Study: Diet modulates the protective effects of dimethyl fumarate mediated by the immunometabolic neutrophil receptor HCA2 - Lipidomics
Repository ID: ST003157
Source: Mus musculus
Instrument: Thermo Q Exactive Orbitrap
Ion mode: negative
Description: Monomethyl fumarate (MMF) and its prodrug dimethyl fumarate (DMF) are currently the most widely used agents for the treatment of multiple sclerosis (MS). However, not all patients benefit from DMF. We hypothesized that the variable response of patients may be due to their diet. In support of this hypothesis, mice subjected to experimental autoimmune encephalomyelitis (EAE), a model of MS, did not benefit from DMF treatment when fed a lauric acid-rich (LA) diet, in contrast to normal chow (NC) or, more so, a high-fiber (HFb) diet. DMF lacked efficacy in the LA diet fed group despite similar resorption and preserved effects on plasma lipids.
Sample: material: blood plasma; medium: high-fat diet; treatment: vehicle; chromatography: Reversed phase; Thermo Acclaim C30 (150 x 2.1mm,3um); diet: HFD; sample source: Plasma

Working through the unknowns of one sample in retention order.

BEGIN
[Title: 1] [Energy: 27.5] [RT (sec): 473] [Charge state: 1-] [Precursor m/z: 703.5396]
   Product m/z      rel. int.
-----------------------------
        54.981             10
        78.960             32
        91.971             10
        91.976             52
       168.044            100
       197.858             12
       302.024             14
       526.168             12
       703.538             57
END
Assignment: Tentative composition C38H76N2O7P-. Another ion of the same compound would help confirm this. Estimated probability 0.81.
Peaks: 703.538: precursor; 168.044: C4H11NO4P-; 78.960: O3P-

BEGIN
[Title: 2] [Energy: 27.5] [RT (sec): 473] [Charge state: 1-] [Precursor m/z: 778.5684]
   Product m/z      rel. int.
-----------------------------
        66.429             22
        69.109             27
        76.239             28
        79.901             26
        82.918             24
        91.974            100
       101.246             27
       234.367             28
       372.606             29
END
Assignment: Tentative composition C41H80NO12-. Some main peaks are unassigned, so the spectrum may be mixed.

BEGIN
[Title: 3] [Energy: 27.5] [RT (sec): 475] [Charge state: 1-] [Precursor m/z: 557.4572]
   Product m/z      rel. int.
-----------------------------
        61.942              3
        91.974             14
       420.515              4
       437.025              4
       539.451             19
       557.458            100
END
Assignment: Tentative composition C36H61O4-.
